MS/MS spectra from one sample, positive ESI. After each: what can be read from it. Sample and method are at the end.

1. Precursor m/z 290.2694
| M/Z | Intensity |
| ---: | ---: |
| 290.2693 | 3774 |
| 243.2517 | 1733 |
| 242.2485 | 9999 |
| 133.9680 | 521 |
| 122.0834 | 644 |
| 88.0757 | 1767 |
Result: C16H36NO3+; most likely C16H35NO3 as [M+H]+. No structure assigned. Likely class: Organonitrogen compounds. It comes off at 337 s.
Structure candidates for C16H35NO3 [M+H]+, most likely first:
  N,N-bis(2-hydroxyethyl)dodecan-1-amine oxide, CCCCCCCCCCCC[N+]([O-])(CCO)CCO, p=46%
  something else, p=54%
Annotated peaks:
  88.0757 C4H10NO+
  242.2485 C15H32NO+ (CH4O2 lost)
  290.2693 C16H36NO3+ (precursor)

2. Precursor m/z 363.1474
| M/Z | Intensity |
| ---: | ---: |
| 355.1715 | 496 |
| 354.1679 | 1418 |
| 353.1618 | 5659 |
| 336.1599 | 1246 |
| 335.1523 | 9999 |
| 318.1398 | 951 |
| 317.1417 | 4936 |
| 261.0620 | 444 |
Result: Precursor loses CO to 335.1523, CH2O2 to 317.1417. It comes off at 390 s.

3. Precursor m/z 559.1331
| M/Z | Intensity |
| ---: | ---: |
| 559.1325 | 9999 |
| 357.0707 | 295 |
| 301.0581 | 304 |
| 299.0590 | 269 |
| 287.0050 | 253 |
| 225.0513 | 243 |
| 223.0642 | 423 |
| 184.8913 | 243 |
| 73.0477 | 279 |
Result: Reads as siloxane background ion. This scan alone may not settle the call. It comes off at 519 s.

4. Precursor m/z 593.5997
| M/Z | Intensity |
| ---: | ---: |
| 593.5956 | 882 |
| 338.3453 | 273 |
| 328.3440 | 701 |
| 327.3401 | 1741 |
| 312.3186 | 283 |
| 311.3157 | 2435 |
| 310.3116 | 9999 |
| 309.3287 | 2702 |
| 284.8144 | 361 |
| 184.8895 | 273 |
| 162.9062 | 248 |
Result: Candidate ion formulas, none certain: C38H77N2O2+ (36% of fragment height). It comes off at 576 s.

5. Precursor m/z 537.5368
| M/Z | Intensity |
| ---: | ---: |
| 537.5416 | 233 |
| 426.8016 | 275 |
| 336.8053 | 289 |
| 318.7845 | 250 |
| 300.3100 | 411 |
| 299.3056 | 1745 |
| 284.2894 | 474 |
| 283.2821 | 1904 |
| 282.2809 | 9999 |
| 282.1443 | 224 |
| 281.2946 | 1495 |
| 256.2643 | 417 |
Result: Composition C34H69N2O2+; not identified further. This scan alone may not settle the call. It comes off at 587 s.

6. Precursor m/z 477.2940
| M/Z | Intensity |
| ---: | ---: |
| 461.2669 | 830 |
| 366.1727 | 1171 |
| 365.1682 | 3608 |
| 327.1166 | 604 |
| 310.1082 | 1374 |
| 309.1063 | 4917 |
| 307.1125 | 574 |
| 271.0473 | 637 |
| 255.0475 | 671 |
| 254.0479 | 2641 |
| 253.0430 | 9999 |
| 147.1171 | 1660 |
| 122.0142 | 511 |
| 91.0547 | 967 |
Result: Unknown. It comes off at 596 s.

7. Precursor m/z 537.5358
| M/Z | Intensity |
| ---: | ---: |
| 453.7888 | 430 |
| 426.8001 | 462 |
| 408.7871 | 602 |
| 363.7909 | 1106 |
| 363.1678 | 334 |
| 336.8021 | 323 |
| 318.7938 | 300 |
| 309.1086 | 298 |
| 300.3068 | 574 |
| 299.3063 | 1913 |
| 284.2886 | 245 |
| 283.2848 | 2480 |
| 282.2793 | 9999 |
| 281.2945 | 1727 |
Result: [M+H]+ of C34H68N2O2; a weak lead is N-[2-(hexadecanoylamino)ethyl]hexadecanamide, CCCCCCCCCCCCCCCC(=O)NCCNC(=O)CCCCCCCCCCCCCCC or something close to it. Likely class: Fatty Acyls. It comes off at 618 s.
Structure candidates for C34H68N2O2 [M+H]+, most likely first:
  N-[2-(hexadecanoylamino)ethyl]hexadecanamide, CCCCCCCCCCCCCCCC(=O)NCCNC(=O)CCCCCCCCCCCCCCC, p=65%
  something else, p=35%
Annotated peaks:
  281.2945 C18H37N2+
  282.2793 C18H36NO+
  299.3063 C18H39N2O+

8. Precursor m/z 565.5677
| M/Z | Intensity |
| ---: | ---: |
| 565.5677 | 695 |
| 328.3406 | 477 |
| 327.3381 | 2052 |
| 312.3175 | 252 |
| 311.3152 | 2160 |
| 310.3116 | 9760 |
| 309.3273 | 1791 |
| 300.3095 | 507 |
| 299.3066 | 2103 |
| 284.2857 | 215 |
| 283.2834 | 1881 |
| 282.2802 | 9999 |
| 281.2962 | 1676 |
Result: [M+H]+ of C36H72N2O2; probably N-[2-(hexadecanoylamino)ethyl]octadecanamide, CCCCCCCCCCCCCCCCCC(=O)NCCNC(=O)CCCCCCCCCCCCCCC or a near isomer. Likely class: Fatty Acyls. It comes off at 621 s.
Structure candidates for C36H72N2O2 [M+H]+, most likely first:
  N-[2-(hexadecanoylamino)ethyl]octadecanamide, CCCCCCCCCCCCCCCCCC(=O)NCCNC(=O)CCCCCCCCCCCCCCC, p=73%
  something else, p=27%
Annotated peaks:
  281.2962 C18H37N2+
  282.2802 C18H36NO+
  299.3066 C18H39N2O+
  309.3273 C20H41N2+
  310.3116 C20H40NO+
  327.3381 C20H43N2O+
  565.5677 C36H73N2O2+ (precursor)

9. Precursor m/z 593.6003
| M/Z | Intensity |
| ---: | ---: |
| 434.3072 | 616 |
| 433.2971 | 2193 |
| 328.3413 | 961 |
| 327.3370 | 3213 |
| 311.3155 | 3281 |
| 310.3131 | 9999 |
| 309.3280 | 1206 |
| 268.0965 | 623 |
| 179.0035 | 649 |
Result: Tentative composition C38H77N2O2+. This spectrum alone may not be enough to confirm it. It comes off at 646 s.

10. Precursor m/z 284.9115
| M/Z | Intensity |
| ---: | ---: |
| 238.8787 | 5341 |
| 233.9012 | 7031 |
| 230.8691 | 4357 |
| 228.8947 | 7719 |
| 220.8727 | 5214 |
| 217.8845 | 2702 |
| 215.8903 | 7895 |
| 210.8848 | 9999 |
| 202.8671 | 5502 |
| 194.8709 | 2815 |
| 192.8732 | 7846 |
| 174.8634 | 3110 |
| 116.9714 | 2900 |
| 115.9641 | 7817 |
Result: Reads as inorganic or metal-containing ion. It comes off at 647 s.

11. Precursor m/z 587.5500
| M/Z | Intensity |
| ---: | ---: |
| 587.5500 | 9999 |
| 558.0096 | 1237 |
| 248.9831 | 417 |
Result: Composition C36H72N2NaO2+; not identified further. Another ion of the same compound would help confirm this. It comes off at 650 s.

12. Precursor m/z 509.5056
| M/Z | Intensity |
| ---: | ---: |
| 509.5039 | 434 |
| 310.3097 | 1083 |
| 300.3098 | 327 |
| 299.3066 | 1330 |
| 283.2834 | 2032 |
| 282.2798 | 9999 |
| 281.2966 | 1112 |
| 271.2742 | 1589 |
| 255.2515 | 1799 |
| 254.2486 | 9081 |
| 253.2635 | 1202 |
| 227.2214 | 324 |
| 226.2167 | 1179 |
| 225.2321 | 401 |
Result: [M+H]+ of C32H64N2O2; a weak lead is N-[2-(tetradecanoylamino)ethyl]hexadecanamide, CCCCCCCCCCCCCCCC(=O)NCCNC(=O)CCCCCCCCCCCCC or something close to it. Likely class: Fatty Acyls. It comes off at 650 s.
Structure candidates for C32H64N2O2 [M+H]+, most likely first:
  N-[2-(tetradecanoylamino)ethyl]hexadecanamide, CCCCCCCCCCCCCCCC(=O)NCCNC(=O)CCCCCCCCCCCCC, p=50%
  something else, p=50%
Annotated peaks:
  225.2321 C14H29N2+
  226.2167 C14H28NO+
  253.2635 C16H33N2+
  254.2486 C16H32NO+
  271.2742 C16H35N2O+
  282.2798 C18H36NO+
  299.3066 C18H39N2O+
  310.3097 C20H40NO+
  509.5039 C32H65N2O2+ (precursor)

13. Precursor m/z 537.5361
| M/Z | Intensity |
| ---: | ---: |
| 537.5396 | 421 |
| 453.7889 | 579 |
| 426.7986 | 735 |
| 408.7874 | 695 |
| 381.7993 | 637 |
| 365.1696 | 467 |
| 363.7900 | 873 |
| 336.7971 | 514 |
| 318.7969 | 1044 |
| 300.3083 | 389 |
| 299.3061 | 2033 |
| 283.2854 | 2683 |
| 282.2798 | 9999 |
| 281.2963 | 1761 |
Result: [M+H]+ of C34H68N2O2; a weak lead is N-[2-(hexadecanoylamino)ethyl]hexadecanamide, CCCCCCCCCCCCCCCC(=O)NCCNC(=O)CCCCCCCCCCCCCCC or something close to it. Likely class: Fatty Acyls. It comes off at 653 s.
Structure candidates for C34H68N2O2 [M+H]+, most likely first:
  N-[2-(hexadecanoylamino)ethyl]hexadecanamide, CCCCCCCCCCCCCCCC(=O)NCCNC(=O)CCCCCCCCCCCCCCC, p=66%
  something else, p=34%
Annotated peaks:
  281.2963 C18H37N2+
  282.2798 C18H36NO+
  299.3061 C18H39N2O+
  537.5396 C34H69N2O2+ (precursor)

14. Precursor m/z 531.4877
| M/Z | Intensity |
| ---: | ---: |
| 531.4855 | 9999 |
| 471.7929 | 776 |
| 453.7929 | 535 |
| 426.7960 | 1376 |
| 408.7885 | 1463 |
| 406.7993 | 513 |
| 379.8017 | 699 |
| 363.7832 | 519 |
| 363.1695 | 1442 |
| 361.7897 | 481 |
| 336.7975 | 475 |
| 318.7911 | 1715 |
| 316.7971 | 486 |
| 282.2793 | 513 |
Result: Tentative composition C32H64N2NaO2+. Another ion of the same compound would help confirm this. It comes off at 653 s.

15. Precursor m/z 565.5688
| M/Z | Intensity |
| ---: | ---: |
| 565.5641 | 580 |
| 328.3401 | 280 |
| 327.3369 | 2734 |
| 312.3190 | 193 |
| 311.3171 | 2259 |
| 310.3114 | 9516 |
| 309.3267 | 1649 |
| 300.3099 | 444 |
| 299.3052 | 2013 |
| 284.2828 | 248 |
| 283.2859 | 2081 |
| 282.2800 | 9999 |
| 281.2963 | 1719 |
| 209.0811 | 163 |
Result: [M+H]+ of C36H72N2O2; probably N-[2-(hexadecanoylamino)ethyl]octadecanamide, CCCCCCCCCCCCCCCCCC(=O)NCCNC(=O)CCCCCCCCCCCCCCC or a near isomer. Likely class: Fatty Acyls. It comes off at 654 s.
Structure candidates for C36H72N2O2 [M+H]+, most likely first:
  N-[2-(hexadecanoylamino)ethyl]octadecanamide, CCCCCCCCCCCCCCCCCC(=O)NCCNC(=O)CCCCCCCCCCCCCCC, p=73%
  something else, p=27%
Annotated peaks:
  281.2963 C18H37N2+
  282.2800 C18H36NO+
  299.3052 C18H39N2O+
  309.3267 C20H41N2+
  310.3114 C20H40NO+
  327.3369 C20H43N2O+
  565.5641 C36H73N2O2+ (precursor)

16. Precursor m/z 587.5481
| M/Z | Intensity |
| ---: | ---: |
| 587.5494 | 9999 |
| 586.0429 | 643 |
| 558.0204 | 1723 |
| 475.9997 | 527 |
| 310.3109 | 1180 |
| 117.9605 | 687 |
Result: Composition C36H72N2NaO2+; not identified further. Another ion of the same compound would help confirm this. It comes off at 656 s.

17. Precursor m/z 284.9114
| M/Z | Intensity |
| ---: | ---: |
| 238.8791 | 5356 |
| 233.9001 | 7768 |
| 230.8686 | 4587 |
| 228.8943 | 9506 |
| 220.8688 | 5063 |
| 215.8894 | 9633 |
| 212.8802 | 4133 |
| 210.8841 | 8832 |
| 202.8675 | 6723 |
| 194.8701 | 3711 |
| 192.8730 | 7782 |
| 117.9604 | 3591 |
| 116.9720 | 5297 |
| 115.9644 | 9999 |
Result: Reads as inorganic or metal-containing ion. It comes off at 673 s.

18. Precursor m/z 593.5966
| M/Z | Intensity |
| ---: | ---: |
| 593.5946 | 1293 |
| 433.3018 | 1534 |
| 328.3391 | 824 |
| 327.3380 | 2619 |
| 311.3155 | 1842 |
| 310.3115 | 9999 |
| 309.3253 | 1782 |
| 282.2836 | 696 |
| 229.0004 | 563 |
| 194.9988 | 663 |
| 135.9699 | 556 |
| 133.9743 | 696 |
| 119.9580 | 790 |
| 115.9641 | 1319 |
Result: Tentative composition C38H77N2O2+. This spectrum alone may not be enough to confirm it. It comes off at 679 s.
Structure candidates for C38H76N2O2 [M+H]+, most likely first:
  CCCCCCCCCCCCCCCCCC(=O)NCCNC(=O)CCCCCCCCCCCCCCCCC, p=45%
  N-(2-aminoethyl)-N-octadecanoyloctadecanamide, CCCCCCCCCCCCCCCCCC(=O)N(CCN)C(=O)CCCCCCCCCCCCCCCCC, p=3%
  something else, p=52%
Annotated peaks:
  309.3253 C20H41N2+
  310.3115 C20H40NO+
  327.3380 C20H43N2O+
  593.5946 C38H77N2O2+ (precursor)

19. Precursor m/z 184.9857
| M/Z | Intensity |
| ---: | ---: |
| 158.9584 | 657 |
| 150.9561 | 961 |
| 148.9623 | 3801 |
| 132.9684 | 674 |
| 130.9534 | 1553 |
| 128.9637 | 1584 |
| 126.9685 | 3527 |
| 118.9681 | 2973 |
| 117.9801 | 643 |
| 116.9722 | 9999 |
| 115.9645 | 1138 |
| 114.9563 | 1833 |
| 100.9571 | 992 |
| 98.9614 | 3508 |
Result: Reads as inorganic or metal-containing ion. It comes off at 680 s.

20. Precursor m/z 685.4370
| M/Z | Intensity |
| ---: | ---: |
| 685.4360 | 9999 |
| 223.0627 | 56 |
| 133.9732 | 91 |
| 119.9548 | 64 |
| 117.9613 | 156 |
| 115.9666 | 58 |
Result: Tentative composition C42H63NaO4P+. This scan alone may not settle the call. It comes off at 687 s.

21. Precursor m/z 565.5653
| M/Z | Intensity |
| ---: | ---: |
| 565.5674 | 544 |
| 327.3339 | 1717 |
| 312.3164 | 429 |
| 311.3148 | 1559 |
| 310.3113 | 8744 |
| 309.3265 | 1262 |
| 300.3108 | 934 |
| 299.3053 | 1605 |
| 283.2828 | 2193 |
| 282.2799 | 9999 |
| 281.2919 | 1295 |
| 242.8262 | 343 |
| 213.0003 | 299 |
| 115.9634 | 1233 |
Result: Tentative composition C36H73N2O2+. This spectrum alone may not be enough to confirm it. It comes off at 687 s.
Structure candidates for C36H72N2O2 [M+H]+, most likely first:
  N-[2-(hexadecanoylamino)ethyl]octadecanamide, CCCCCCCCCCCCCCCCCC(=O)NCCNC(=O)CCCCCCCCCCCCCCC, p=11%
  CCCCCCCCCCCCCCCC(=O)NCCN(CC)C(=O)CCCCCCCCCCCCCCC (in silico), p=5%
  something else, p=84%
Annotated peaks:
  282.2799 C18H36NO+
  299.3053 C18H39N2O+
  309.3265 C20H41N2+
  310.3113 C20H40NO+
  565.5674 C36H73N2O2+ (precursor)

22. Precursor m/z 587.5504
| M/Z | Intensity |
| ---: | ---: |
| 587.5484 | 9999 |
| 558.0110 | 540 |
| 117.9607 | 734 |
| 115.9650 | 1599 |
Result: Composition C36H72N2NaO2+; not identified further. Another ion of the same compound would help confirm this. It comes off at 690 s.

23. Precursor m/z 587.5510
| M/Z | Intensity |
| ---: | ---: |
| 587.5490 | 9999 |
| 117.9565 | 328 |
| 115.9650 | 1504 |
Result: Reads as inorganic or metal-containing ion. This scan alone may not settle the call. It comes off at 697 s.

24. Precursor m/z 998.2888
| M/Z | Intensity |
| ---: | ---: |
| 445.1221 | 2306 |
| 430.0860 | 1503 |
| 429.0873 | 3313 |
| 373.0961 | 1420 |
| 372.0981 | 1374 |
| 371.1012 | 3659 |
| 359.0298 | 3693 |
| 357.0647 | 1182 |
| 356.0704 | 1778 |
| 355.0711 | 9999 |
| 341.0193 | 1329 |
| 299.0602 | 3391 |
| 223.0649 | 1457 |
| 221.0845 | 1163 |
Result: Reads as siloxane background ion. It comes off at 699 s.

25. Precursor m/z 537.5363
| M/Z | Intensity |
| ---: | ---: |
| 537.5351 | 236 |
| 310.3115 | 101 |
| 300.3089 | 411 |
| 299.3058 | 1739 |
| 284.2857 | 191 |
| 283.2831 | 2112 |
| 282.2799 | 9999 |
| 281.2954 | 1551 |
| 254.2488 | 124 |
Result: [M+H]+ of C34H68N2O2; a weak lead is N-[2-(hexadecanoylamino)ethyl]hexadecanamide, CCCCCCCCCCCCCCCC(=O)NCCNC(=O)CCCCCCCCCCCCCCC or something close to it. Likely class: Fatty Acyls. It comes off at 701 s.
Structure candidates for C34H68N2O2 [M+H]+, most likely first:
  N-[2-(hexadecanoylamino)ethyl]hexadecanamide, CCCCCCCCCCCCCCCC(=O)NCCNC(=O)CCCCCCCCCCCCCCC, p=68%
  something else, p=32%
Annotated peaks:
  281.2954 C18H37N2+
  282.2799 C18H36NO+
  299.3058 C18H39N2O+
  537.5351 C34H69N2O2+ (precursor)

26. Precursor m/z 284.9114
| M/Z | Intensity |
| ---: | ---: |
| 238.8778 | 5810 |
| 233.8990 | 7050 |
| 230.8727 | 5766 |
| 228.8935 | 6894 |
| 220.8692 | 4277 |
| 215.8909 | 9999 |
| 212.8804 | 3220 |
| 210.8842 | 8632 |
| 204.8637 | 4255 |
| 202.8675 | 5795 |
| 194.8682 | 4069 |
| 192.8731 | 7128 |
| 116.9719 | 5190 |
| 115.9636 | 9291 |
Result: Reads as inorganic or metal-containing ion. It comes off at 705 s.

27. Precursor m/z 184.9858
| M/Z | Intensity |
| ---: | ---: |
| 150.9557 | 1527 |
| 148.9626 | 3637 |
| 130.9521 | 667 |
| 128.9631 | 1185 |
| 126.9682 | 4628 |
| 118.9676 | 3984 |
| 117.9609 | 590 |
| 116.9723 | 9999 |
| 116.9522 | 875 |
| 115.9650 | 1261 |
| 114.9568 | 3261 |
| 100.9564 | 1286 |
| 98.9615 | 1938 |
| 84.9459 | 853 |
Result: Reads as inorganic or metal-containing ion. It comes off at 711 s.

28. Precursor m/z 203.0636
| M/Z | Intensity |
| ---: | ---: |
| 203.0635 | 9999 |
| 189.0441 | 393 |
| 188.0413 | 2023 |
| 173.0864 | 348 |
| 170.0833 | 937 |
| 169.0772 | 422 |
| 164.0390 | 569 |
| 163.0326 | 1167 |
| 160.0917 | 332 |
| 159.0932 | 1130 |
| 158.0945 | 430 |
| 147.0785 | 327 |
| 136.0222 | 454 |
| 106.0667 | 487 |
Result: Composition C11H11N2S+; not identified further. This scan alone may not settle the call. It comes off at 730 s.
Structure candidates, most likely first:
  1,6-dimethyl-[1,3]thiazolo[3,2-a]benzimidazole, Cc1ccc2c(c1)nc1scc(C)n12 as [M+H]+, p=4%
  1,4-dimethyl-[1,3]thiazolo[3,2-a]benzimidazol-4-ium, Cc1csc2n1c1ccccc1[n+]2C as [M]+, p=3%
  3-methyl-4H-[1,3]thiazino[3,2-a]benzimidazole, CC1=CSc2nc3ccccc3n2C1 as [M+H]+, p=3%
  something else, p=90%
Annotated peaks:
  136.0222 C7H6NS+ (C4H5N lost)
  163.0326 C8H7N2S+ (C3H4 lost)
  170.0833 C11H10N2+•
  188.0413 C10H8N2S+•
  203.0635 C11H11N2S+ (precursor)

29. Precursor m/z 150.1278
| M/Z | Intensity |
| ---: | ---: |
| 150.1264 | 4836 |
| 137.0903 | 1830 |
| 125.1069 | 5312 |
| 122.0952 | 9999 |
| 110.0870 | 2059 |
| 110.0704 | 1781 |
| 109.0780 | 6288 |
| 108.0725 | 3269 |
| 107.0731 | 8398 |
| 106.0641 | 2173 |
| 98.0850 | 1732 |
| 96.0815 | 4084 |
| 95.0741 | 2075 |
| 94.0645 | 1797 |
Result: Composition C10H16N+; not identified further. It comes off at 730 s.

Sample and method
Acquired on: maXis
Run details: method: C18 positive ESI maXis; run type: blank
Title: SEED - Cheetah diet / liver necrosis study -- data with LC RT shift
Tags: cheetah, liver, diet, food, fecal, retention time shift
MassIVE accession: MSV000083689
